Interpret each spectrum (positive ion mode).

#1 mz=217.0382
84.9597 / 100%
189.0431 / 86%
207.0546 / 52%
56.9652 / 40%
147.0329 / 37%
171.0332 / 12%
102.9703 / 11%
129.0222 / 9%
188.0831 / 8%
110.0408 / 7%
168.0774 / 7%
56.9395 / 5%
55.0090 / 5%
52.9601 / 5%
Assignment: Losses from the precursor: CO to 189.0431, CH2O2 to 171.0332. Formula: undetermined. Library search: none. RT = 1.5 min

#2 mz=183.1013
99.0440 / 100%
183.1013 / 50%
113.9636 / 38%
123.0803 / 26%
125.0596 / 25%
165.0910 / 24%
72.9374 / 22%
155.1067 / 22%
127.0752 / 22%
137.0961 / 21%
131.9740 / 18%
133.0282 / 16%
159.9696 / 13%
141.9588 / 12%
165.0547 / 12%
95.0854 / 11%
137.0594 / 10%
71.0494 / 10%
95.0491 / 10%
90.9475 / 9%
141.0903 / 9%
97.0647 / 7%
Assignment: Likely formula C10H14O3 ([M+H]+, ion C10H15O3+). Confidence 0.82. RT = 1.5 min.
Assigned peaks: 71.0494 = C4H7O+; 95.0491 = C6H7O+ loss of C4H8O2; 95.0854 = C7H11+ loss of C3H4O3; 97.0647 = C6H9O+ loss of C4H6O2; 99.0440 = C5H7O2+ loss of C5H8O; 123.0803 = C8H11O+ loss of C2H4O2; 125.0596 = C7H9O2+ loss of C3H6O; 127.0752 = C7H11O2+ loss of C3H4O; 137.0594 = C8H9O2+ loss of C2H6O; 137.0961 = C9H13O+ loss of CH2O2; 141.0903 = C8H13O2+ loss of C2H2O; 155.1067 = C9H15O2+ loss of CO; 165.0910 = C10H13O2+ loss of H2O; 183.1013 = C10H15O3+ (precursor)

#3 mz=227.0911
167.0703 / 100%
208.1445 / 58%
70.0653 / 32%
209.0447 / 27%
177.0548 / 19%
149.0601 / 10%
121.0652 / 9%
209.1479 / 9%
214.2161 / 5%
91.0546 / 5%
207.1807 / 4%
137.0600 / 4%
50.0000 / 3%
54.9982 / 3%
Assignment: Losses from the precursor: C2H4O2 to 167.0703. By mass alone: 167.0703 C9H11O3+, 121.0652 C8H9O+, 70.0653 C4H8N+. Commonly read as 70.0653 (proline immonium), though other structures fit. Formula: undetermined. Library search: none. RT = 1.6 min

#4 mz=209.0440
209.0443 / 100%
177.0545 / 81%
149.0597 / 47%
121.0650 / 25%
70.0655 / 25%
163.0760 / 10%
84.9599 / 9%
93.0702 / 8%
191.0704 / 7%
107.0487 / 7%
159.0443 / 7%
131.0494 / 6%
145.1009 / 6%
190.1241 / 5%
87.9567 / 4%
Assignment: By mass alone: 121.0650 C8H9O+, 107.0487 C7H7O+. Formula: undetermined. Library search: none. RT = 1.7 min

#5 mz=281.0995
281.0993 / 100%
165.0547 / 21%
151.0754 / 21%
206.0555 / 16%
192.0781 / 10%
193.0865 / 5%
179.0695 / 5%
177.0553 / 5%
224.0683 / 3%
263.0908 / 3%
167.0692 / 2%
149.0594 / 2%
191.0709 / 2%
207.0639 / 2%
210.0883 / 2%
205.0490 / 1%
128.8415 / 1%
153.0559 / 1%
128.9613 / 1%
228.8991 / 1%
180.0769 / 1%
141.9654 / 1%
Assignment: By mass alone: 151.0754 C9H11O2+. Candidate ion formulas, none certain: C12H18NaO6+ (score 0.09, explains 69%). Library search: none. RT = 1.9 min

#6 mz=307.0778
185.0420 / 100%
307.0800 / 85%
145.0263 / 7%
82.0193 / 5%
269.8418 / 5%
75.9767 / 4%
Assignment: [M+Na]+ of C13H16O7; a weak lead is Helicin, O=Cc1ccccc1OC1OC(CO)C(O)C(O)C1O or something close to it. Confidence 0.58. RT = 2.0 min.
Assigned peaks: 145.0263 = C7H6NaO2+; 185.0420 = C6H10NaO5+; 307.0800 = C13H16NaO7+ (precursor)
Chance of each structure for C13H16O7 [M+Na]+: Helicin, O=Cc1ccccc1OC1OC(CO)C(O)C(O)C1O 0.58; Benzoyl-beta-D-glucoside, O=C(OC1OC(CO)C(O)C(O)C1O)c1ccccc1 0.04; none of these 0.38

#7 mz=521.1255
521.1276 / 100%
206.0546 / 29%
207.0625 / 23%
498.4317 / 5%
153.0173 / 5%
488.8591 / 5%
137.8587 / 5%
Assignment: Likely formula C22H26O13 ([M+Na]+, ion C22H26NaO13+). Confidence 0.72. RT = 2.1 min.
Assigned peaks: 153.0173 = C7H5O4+; 206.0546 = C9H11NaO4+•; 207.0625 = C9H12NaO4+; 521.1276 = C22H26NaO13+ (precursor)
Chance of each structure for C22H26O13 [M+Na]+: COc1cc(OC2OC(COC(=O)c3cc(O)c(O)c(O)c3)C(O)C(O)C2O)cc(OC)c1OC 0.39; COc1cc(OC)c(OC2OC(COC(=O)c3cc(O)c(O)c(O)c3)C(O)C(O)C2O)c(OC)c1 0.18; COc1cc(OC2OC(CO)C(O)C(O)C2OC(=O)c2cc(O)c(O)c(O)c2)cc(OC)c1OC 0.08; COc1cc(OC2OC(CO)C(O)C(OC(=O)c3cc(O)c(O)c(O)c3)C2O)cc(OC)c1OC (in silico) 0.03; none of these 0.32

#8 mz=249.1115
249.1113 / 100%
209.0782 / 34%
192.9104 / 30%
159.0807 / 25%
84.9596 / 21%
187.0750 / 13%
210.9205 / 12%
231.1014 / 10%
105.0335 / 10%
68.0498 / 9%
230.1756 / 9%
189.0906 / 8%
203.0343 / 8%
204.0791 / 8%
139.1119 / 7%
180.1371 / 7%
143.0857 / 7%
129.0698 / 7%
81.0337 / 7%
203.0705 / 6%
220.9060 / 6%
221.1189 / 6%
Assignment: Best ion formula, uncertain: C14H17O4+. RT = 2.2 min

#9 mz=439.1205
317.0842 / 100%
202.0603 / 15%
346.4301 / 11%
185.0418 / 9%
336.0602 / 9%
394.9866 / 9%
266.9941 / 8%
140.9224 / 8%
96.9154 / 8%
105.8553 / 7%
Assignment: Best ion formula, uncertain: C18H24NaO11+. Confidence 0.71. RT = 2.2 min.
Assigned peaks: 185.0418 = C6H10NaO5+; 202.0603 = C10H11NaO3+•; 317.0842 = C11H18NaO9+
Chance of each structure for C18H24O11 [M+Na]+: O=C(OC1OC(COC2OCC(O)C(O)C2O)C(O)C(O)C1O)c1ccccc1 0.09; O=Cc1ccc(OC2OC(CO)C(O)C(O)C2OC2OCC(O)(CO)C2O)cc1 0.05; Paeonicluside, O=Cc1ccccc1OC1OC(COC2OCC(O)C(O)C2O)C(O)C(O)C1O 0.04; O=C(OC1OC(COC2OC(CO)C(O)C2O)C(O)C(O)C1O)c1ccccc1 0.03; none of these 0.79

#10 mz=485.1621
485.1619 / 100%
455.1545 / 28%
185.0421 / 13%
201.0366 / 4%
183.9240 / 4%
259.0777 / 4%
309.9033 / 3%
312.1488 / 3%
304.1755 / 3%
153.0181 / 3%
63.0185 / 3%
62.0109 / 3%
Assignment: Best ion formula, uncertain: C20H30NaO12+. RT = 2.2 min

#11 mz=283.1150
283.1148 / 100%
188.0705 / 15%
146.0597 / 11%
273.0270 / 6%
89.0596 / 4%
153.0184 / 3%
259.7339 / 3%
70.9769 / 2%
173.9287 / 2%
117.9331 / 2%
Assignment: Composition C12H20NaO6+; not identified further. This ion alone may not settle the call. RT = 2.2 min

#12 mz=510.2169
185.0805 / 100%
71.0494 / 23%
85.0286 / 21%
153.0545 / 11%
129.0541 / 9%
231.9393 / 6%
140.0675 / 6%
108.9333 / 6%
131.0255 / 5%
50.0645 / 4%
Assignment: [M+NH4]+ of C21H32O13; a weak lead is COc1cc(OC2OC(CO)C(O)C(O)C2OC2OC(C)C(O)C(O)C2O)cc(OC)c1OC or something close to it. Confidence 0.52. RT = 2.3 min.
Assigned peaks: 71.0494 = C4H7O+; 85.0286 = C4H5O2+; 129.0541 = C6H9O3+; 153.0545 = C8H9O3+; 185.0805 = C9H13O4+

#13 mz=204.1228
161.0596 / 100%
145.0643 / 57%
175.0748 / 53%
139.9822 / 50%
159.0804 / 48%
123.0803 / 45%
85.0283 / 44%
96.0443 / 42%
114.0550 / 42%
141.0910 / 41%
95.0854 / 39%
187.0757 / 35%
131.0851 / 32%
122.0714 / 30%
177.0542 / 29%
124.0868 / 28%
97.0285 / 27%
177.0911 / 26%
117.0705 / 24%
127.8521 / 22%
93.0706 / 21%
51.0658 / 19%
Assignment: Best ion formula, uncertain: C9H18NO4+. RT = 2.4 min

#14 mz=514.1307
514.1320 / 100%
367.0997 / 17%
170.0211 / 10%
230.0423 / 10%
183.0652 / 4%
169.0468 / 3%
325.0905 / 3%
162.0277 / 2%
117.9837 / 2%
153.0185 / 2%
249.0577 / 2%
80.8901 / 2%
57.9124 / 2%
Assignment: Candidate ion formulas, none certain: C21H28N3O8S2+ (score 0.12, explains 90%). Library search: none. RT = 2.6 min

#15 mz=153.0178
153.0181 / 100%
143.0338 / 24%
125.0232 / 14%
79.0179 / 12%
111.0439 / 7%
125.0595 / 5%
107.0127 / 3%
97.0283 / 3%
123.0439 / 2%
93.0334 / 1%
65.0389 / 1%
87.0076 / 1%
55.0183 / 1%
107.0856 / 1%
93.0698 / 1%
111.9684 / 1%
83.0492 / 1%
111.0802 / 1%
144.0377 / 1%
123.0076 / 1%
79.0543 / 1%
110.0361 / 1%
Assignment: Composition C7H5O4+; not identified further. RT = 2.7 min

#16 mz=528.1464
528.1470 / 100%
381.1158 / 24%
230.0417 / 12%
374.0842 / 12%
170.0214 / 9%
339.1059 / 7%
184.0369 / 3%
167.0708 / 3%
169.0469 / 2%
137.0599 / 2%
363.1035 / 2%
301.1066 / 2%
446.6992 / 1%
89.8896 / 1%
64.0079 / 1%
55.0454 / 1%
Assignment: Likely formula C24H27NO11 ([M+Na]+, ion C24H27NNaO11+). Confidence 0.88. RT = 2.7 min.
Assigned peaks: 137.0599 = C8H9O2+; 167.0708 = C9H11O3+; 169.0469 = C6H10NaO4+; 170.0214 = C8H5NNaO2+; 184.0369 = C9H7NNaO2+; 230.0417 = C10H9NNaO4+; 301.1066 = C17H17O5+; 339.1059 = C14H20NaO8+; 374.0842 = C16H17NNaO8+; 381.1158 = C16H22NaO9+; 528.1470 = C24H27NNaO11+ (precursor)

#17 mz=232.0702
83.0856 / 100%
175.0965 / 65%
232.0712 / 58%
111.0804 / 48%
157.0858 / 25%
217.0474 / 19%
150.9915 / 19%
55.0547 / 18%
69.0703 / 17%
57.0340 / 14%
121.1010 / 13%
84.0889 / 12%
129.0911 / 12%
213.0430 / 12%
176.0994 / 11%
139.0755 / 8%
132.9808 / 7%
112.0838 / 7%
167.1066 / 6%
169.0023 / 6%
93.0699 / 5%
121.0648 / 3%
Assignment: By mass alone: 139.0755 C8H11O2+, 111.0804 C7H11O+, 93.0699 C7H9+, 69.0703 C5H9+, 57.0340 C3H5O+, 55.0547 C4H7+. Formula: undetermined. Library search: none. RT = 2.7 min

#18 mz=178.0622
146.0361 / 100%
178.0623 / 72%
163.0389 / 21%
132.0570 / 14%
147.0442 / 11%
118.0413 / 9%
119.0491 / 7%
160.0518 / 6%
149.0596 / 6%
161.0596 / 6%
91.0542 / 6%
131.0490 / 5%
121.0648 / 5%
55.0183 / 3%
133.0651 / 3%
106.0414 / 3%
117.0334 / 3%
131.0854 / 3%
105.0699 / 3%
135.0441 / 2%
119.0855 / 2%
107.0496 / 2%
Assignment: Probably not a sample metabolite as such: calcium adduct ion, CaC4H14N2O3+. Confidence 0.66. RT = 2.7 min

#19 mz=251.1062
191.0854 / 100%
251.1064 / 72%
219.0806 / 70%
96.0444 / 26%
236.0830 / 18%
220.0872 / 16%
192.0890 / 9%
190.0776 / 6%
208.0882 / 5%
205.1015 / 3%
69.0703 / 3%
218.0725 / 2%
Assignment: Likely formula C17H14O2 ([M+H]+, ion C17H15O2+). Confidence 0.73. RT = 2.9 min.
Assigned peaks: 191.0854 = C15H11+ loss of C2H4O2; 219.0806 = C16H11O+ loss of CH4O; 220.0872 = C16H12O+•; 236.0830 = C16H12O2+•; 251.1064 = C17H15O2+ (precursor)

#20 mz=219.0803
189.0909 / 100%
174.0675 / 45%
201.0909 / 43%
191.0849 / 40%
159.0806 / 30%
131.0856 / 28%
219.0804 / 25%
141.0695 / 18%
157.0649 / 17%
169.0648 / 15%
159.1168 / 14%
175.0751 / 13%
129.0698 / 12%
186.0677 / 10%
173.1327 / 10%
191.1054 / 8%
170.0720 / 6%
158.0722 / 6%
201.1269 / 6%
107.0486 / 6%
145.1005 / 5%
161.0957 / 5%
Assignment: Best ion formula, uncertain: C16H11O+. This spectrum alone may not be enough to confirm it. RT = 2.9 min

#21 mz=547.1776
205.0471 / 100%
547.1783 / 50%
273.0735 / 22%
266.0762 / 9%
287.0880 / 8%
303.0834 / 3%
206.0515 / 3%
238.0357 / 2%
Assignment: Best ion formula, uncertain: C25H32NaO12+. Confidence 0.86. RT = 2.9 min.
Assigned peaks: 205.0471 = C9H10NaO4+; 273.0735 = C13H14NaO5+; 287.0880 = C14H16NaO5+; 547.1783 = C25H32NaO12+ (precursor)

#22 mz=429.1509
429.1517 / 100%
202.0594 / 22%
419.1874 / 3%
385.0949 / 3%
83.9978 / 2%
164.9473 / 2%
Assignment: Best ion formula, uncertain: C21H26NaO8+. Confidence 0.81. RT = 2.9 min.
Assigned peaks: 202.0594 = C10H11NaO3+•; 429.1517 = C21H26NaO8+ (precursor)

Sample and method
Acquired on: Q Exactive
Preparation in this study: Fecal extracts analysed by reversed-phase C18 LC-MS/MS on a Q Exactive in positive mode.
Run type: medium control
Dataset: ONR Primary - Rat - fecal
Accession: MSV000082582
